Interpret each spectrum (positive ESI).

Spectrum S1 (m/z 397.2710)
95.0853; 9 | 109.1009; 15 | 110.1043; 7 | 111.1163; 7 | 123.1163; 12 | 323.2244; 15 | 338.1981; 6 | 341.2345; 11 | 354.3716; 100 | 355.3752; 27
Low-mass fragments fit 123.1163 C9H15+, 111.1163 C8H15+, 109.1009 C8H13+, 95.0853 C7H11+. No formula scored well. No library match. Retention 30.9 min.

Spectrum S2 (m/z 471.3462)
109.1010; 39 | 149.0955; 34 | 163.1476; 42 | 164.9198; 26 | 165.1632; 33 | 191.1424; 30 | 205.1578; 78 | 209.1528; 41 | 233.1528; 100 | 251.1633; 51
C30H47O4+; most likely C30H46O4 as [M+H]+. No structure assigned. Confidence 0.79. Retention 31.0 min.
Fragment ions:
  m/z 251.1633 C15H23O3+
  m/z 233.1528 C15H21O2+
  m/z 209.1528 C13H21O2+
  m/z 205.1578 C14H21O+
  m/z 191.1424 C13H19O+
  m/z 165.1632 C12H21+
  m/z 163.1476 C12H19+
  m/z 149.0955 C10H13O+
  m/z 109.1010 C8H13+

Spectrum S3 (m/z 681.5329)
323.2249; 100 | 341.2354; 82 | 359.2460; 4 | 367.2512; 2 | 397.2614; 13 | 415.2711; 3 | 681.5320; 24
Ranked ion formulas (unconfirmed): C37H79O6P2+ (96% of fragment height); C39H74N2O5P+ (96% of fragment height). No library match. Retention 31.2 min.

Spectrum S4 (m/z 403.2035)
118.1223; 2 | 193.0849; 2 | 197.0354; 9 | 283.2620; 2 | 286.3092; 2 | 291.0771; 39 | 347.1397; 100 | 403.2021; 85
Ion formula probably C23H32O4P+. Confidence 0.60. Retention 31.8 min.
Candidates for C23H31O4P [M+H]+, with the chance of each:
  Cc1cc2c(c(C(C)(C)C)c1)OP(=O)(O)Oc1c(cc(C)cc1C(C)(C)C)C2 (16%)
  other (84%)
Fragment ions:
  m/z 403.2021 C23H32O4P+ precursor
  m/z 347.1397 C19H24O4P+ (loss of C4H8)
  m/z 291.0771 C15H16O4P+
  m/z 197.0354 C9H10O3P+

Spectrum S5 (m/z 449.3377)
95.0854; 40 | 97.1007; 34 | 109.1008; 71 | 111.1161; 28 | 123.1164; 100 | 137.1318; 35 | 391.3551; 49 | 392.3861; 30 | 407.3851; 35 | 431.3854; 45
Low-mass fragments fit 123.1164 C9H15+, 111.1161 C8H15+, 109.1008 C8H13+, 97.1007 C7H13+, 95.0854 C7H11+. No formula scored well. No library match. Retention 31.9 min.

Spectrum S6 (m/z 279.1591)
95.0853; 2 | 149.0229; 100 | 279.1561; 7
Tentatively Dibutyl phthalate, CCCCOC(=O)c1ccccc1C(=O)OCCCC or a related isomer (C16H22O4, [M+H]+). Likely class: Benzene and substituted derivatives. Confidence 0.52. Retention 32.2 min.
Candidates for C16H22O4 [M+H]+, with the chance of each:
  Dibutyl phthalate, CCCCOC(=O)c1ccccc1C(=O)OCCCC (52%)
  Diisobutyl phthalate, CC(C)COC(=O)c1ccccc1C(=O)OCC(C)C (7%)
  MEHP, CCCCC(CC)COC(=O)c1ccccc1C(=O)O (5%)
  other (36%)
Fragment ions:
  m/z 279.1561 C16H23O4+ precursor
  m/z 149.0229 C8H5O3+

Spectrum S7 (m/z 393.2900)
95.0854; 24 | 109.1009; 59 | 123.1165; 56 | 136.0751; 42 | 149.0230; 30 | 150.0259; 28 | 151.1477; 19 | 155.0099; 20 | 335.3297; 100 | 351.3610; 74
Low-mass fragments fit 151.1477 C11H19+, 123.1165 C9H15+, 109.1009 C8H13+, 95.0854 C7H11+. No formula scored well. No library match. Retention 32.2 min.

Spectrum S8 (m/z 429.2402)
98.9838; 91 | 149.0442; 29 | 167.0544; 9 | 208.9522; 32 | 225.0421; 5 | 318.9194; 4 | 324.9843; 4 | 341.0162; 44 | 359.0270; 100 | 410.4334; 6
Reads as siloxane background ion. Confidence 0.95. Retention 32.3 min.

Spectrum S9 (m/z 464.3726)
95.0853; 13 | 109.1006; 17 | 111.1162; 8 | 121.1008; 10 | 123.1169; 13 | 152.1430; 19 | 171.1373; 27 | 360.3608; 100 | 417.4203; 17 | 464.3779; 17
Ion formula probably C28H50NO4+. This scan alone may not settle the call. Confidence 0.78. Retention 32.4 min.
Fragment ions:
  m/z 360.3608 C25H46N+
  m/z 171.1373 C10H19O2+
  m/z 152.1430 C10H18N+
  m/z 123.1169 C9H15+
  m/z 121.1008 C9H13+
  m/z 111.1162 C8H15+
  m/z 109.1006 C8H13+
  m/z 95.0853 C7H11+

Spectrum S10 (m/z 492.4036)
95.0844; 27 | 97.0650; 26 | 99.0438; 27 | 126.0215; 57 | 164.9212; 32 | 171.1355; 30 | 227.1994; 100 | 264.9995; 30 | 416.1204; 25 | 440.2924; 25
Ion formula probably C30H54NO4+. This scan alone may not settle the call. Retention 32.5 min.

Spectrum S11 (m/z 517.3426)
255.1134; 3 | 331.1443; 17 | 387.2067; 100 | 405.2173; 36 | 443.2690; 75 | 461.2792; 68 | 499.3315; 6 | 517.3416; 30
Mass differences fit C4H8 to 461.2792. Ranked ion formulas (unconfirmed): C33H45N2O3+ (97% of fragment height). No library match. Retention 32.5 min.

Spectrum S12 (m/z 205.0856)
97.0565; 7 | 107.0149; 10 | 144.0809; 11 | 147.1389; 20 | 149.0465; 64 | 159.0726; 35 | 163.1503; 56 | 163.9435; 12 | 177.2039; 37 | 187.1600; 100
Composition C12H13O3+; not identified further. This scan alone may not settle the call. Some main peaks are unassigned, so the spectrum may be mixed. Retention 32.9 min.

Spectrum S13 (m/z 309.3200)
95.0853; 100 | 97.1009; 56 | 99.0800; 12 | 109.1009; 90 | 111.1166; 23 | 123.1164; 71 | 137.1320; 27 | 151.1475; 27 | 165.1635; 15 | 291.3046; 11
Low-mass fragments fit 109.1009 C8H13+, 97.1009 C7H13+, 95.0853 C7H11+. No formula scored well. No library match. Retention 33.0 min.

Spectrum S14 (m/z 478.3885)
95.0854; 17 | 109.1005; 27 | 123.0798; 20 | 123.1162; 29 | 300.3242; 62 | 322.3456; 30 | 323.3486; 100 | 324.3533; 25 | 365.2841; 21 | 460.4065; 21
Ion formula probably C29H52NO4+. Confidence 0.63. Retention 33.2 min.
Fragment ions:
  m/z 365.2841 C26H37O+
  m/z 322.3456 C22H44N+
  m/z 300.3242 C19H42NO+
  m/z 123.1162 C9H15+
  m/z 123.0798 C8H11O+
  m/z 109.1005 C8H13+
  m/z 95.0854 C7H11+

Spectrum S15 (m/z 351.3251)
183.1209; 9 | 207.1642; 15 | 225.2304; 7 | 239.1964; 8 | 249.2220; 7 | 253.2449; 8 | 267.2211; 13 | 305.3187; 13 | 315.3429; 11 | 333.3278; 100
Composition C23H43O2+; not identified further. This scan alone may not settle the call. Some main peaks are unassigned, so the spectrum may be mixed. Retention 33.4 min.

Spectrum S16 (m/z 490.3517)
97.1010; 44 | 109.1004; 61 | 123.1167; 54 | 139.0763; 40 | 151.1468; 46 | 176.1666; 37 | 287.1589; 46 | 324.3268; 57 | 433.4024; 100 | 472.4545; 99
Ion formula probably C29H48NO5+. This scan alone may not settle the call. Retention 33.5 min.

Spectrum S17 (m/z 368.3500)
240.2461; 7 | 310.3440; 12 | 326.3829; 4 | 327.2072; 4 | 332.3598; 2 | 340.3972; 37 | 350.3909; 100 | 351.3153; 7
Ion formula probably C23H46NO2+. This scan alone may not settle the call. Some main peaks are unassigned, so the spectrum may be mixed. Retention 33.6 min.

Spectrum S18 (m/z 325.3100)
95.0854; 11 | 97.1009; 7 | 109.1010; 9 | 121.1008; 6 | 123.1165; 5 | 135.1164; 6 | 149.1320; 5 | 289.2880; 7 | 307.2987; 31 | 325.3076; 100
C21H41O2+; most likely C21H40O2 as [M+H]+. No structure assigned. Likely class: Fatty Acyls. Confidence 0.94. Retention 33.7 min.
Fragment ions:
  m/z 325.3076 C21H41O2+ precursor
  m/z 307.2987 C21H39O+ (loss of H2O)
  m/z 289.2880 C21H37+ (loss of 2 H2O)
  m/z 149.1320 C11H17+
  m/z 135.1164 C10H15+
  m/z 123.1165 C9H15+
  m/z 121.1008 C9H13+
  m/z 109.1010 C8H13+
  m/z 97.1009 C7H13+
  m/z 95.0854 C7H11+

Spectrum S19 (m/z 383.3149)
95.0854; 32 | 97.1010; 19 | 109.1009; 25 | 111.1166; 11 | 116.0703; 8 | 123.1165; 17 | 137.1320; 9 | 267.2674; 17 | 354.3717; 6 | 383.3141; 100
Ion formula probably C23H43O4+. Confidence 0.56. Retention 33.8 min.
Fragment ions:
  m/z 383.3141 C23H43O4+ precursor
  m/z 267.2674 C18H35O+
  m/z 137.1320 C10H17+
  m/z 123.1165 C9H15+
  m/z 111.1166 C8H15+
  m/z 109.1009 C8H13+
  m/z 97.1010 C7H13+
  m/z 95.0854 C7H11+

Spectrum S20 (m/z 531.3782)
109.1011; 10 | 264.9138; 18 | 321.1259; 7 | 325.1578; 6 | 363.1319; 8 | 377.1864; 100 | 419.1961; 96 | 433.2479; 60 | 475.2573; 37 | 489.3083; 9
Low-mass fragments fit 109.1011 C8H13+. No formula scored well. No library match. Retention 33.9 min.

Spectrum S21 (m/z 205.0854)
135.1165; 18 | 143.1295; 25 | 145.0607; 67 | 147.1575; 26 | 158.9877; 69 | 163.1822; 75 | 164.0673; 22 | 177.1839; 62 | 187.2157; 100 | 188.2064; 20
Composition C12H13O3+; not identified further. This scan alone may not settle the call. Some main peaks are unassigned, so the spectrum may be mixed. Retention 34.0 min.

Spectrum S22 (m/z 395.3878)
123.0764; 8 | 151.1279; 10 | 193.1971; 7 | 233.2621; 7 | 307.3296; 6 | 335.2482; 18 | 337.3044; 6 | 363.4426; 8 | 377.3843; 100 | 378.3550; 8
Composition C26H51O2+; not identified further. This scan alone may not settle the call. Some main peaks are unassigned, so the spectrum may be mixed. Retention 34.1 min.

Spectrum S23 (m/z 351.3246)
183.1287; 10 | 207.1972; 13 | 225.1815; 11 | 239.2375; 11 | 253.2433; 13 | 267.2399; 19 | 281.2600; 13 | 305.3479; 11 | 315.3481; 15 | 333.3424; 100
Composition C23H43O2+; not identified further. This scan alone may not settle the call. Some main peaks are unassigned, so the spectrum may be mixed. Retention 34.5 min.

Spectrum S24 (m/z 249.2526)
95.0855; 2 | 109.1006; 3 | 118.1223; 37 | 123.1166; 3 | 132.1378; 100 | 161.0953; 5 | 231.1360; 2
Low-mass fragments fit 132.1378 C7H18NO+, 118.1223 C6H16NO+. No formula scored well. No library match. Retention 34.6 min.

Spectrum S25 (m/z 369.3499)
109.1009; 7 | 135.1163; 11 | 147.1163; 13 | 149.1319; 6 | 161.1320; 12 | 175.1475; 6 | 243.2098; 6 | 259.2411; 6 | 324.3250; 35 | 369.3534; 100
Composition C27H45+; not identified further. Likely class: Steroids and steroid derivatives. Confidence 0.99. Retention 34.6 min.
Fragment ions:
  m/z 369.3534 C27H45+ precursor
  m/z 259.2411 C19H31+
  m/z 243.2098 C18H27+
  m/z 175.1475 C13H19+
  m/z 161.1320 C12H17+
  m/z 149.1319 C11H17+
  m/z 147.1163 C11H15+
  m/z 135.1163 C10H15+
  m/z 109.1009 C8H13+

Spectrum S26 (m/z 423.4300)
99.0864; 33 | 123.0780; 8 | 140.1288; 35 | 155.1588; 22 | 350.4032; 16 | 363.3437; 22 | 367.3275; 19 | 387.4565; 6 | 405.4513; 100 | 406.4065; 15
Ion formula probably C27H55N2O+. This scan alone may not settle the call. Some main peaks are unassigned, so the spectrum may be mixed. Retention 34.7 min.

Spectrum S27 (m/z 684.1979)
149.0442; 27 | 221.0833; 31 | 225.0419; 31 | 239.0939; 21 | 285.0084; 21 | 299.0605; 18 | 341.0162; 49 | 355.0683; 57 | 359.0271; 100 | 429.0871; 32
Reads as siloxane background ion. Confidence 0.95. Retention 34.8 min.

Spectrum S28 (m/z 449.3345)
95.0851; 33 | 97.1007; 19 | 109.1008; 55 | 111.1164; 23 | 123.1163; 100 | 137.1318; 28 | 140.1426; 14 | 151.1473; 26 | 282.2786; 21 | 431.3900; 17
Low-mass fragments fit 140.1426 C9H18N+, 123.1163 C9H15+, 111.1164 C8H15+, 109.1008 C8H13+, 97.1007 C7H13+, 95.0851 C7H11+. Ranked ion formulas (unconfirmed): C26H45N2O4+ (86% of fragment height). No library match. Retention 35.1 min.

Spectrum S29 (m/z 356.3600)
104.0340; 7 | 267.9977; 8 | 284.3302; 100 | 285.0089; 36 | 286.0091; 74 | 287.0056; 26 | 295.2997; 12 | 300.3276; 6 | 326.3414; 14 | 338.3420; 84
Low-mass fragments fit 104.0340 C3H6NO3+. No formula scored well. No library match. Retention 35.1 min.

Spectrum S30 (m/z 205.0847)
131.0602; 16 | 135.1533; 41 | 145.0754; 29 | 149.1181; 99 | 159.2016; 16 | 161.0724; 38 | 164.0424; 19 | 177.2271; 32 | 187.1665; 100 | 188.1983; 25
Ion formula probably C12H13O3+. This scan alone may not settle the call. Some main peaks are unassigned, so the spectrum may be mixed. Retention 35.2 min.

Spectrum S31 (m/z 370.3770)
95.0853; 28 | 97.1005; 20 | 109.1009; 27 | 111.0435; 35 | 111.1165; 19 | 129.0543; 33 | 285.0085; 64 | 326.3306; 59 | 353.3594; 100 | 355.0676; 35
Low-mass fragments fit 111.1165 C8H15+, 109.1009 C8H13+, 97.1005 C7H13+, 95.0853 C7H11+. No formula scored well. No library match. Retention 35.4 min.

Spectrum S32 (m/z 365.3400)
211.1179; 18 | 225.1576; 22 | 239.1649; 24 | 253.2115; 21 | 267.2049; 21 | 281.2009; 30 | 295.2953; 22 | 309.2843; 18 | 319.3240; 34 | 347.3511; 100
Composition C24H45O2+; not identified further. This scan alone may not settle the call. Some main peaks are unassigned, so the spectrum may be mixed. Retention 35.6 min.

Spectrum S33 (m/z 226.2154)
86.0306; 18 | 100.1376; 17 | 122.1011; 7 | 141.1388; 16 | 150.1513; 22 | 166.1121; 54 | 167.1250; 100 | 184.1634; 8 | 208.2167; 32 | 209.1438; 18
Ion formula probably C14H28NO+. This scan alone may not settle the call. Some main peaks are unassigned, so the spectrum may be mixed. Retention 35.7 min.

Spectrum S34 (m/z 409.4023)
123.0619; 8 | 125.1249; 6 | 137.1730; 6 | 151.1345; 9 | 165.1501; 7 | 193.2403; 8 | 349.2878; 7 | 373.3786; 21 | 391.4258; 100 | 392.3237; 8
Composition C27H53O2+; not identified further. This scan alone may not settle the call. Some main peaks are unassigned, so the spectrum may be mixed. Retention 36.1 min.

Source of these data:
Organism: Homo sapiens
Mass spectrometer: LTQ Orbitrap Velos
Treatment: icMERS-CoV infection
Method: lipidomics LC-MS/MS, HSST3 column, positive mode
Time: 36 h
Material: primary lung fibroblasts
Dataset: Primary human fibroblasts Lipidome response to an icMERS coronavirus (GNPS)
